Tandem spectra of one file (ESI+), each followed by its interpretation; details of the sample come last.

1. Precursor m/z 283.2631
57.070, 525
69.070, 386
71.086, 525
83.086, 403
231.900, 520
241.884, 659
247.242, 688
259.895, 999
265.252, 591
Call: Composition C18H35O2+; not identified further.
Peaks:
  57.070: C4H9+
  69.070: C5H9+
  71.086: C5H11+
  83.086: C6H11+
  247.242: C18H31+ (loss of 2 H2O)
  265.252: C18H33O+ (loss of H2O)

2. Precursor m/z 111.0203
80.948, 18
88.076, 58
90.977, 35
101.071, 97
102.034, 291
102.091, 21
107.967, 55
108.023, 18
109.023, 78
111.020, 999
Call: No annotation.

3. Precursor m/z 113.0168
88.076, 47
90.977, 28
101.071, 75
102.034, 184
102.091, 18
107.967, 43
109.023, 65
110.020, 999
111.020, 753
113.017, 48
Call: Unknown.

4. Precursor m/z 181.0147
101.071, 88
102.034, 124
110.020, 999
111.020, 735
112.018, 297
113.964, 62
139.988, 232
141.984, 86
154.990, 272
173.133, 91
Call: Unassigned.

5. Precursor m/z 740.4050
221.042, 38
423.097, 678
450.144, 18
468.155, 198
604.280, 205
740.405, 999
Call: Ranked ion formulas (unconfirmed): C38H64NO9P2+ (100% of fragment height).

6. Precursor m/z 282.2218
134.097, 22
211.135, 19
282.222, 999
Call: Composition C20H28N+; not identified further.
Peaks:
  134.097: C9H12N+ (loss of C11H16)
  211.135: C15H17N+•
  282.222: C20H28N+ precursor

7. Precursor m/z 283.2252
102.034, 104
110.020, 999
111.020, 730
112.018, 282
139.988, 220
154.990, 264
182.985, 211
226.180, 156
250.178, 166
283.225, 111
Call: Composition C20H28N+; not identified further. The selected precursor is its M+1 isotope peak.

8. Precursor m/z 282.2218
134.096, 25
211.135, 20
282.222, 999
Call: Composition C20H28N+; not identified further.
Peaks:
  134.096: C9H12N+ (loss of C11H16)
  211.135: C15H17N+•
  282.222: C20H28N+ precursor

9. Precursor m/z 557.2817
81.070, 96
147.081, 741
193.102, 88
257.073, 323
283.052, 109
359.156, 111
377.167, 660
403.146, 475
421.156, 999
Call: Ranked ion formulas (unconfirmed): C34H38FN2O4+ (100% of fragment height); C25H41N4O10+ (100% of fragment height); C35H42O4P+ (100% of fragment height). The first would be C34H37FN2O4 as [M+H]+. Assuming C34H38FN2O4+: main product ions: 421.156 C24H22FN2O4+, 403.146 C24H20FN2O3+, 377.167 C23H22FN2O2+, 359.156 C23H20FN2O+, 283.052 C15H8FN2O3+, 257.073 C14H10FN2O2+, 147.081 C10H11O+, 81.070 C6H9+.

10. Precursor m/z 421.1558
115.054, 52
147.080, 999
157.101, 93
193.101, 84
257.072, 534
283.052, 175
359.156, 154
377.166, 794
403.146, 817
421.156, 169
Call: Ranked ion formulas (unconfirmed): C25H26O4P+ (100% of fragment height); C15H25N4O10+ (100% of fragment height). Assuming C25H26O4P+: fragment formulas: 403.146 C25H24O3P+, 283.052 C16H12O3P+, 193.101 C15H13+, 157.101 C12H13+, 147.080 C10H11O+, 115.054 C9H7+. Mass differences fit H2O to 403.146, CO2 to 377.166.

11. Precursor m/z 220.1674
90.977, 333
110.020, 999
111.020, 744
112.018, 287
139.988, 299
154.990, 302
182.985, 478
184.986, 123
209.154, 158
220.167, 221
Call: No annotation.

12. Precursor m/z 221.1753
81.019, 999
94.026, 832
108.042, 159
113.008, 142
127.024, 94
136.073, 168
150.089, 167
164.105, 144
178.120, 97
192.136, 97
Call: Ranked ion formulas (unconfirmed): C11H25O4+ (86% of fragment height).

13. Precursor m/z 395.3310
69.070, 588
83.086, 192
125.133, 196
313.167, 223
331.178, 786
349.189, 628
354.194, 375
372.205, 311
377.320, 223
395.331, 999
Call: Composition C28H43O+; not identified further. Another ion of the same compound would help confirm this. Some main peaks are unassigned, so the spectrum may be mixed.

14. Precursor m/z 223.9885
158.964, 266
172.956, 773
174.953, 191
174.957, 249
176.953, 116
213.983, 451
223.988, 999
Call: Reads as inorganic or metal-containing ion.

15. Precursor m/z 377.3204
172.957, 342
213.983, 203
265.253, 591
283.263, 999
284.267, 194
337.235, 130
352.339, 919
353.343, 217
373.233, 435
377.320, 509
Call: Composition C28H41+; not identified further. This scan alone may not settle the call. Some main peaks are unassigned, so the spectrum may be mixed.
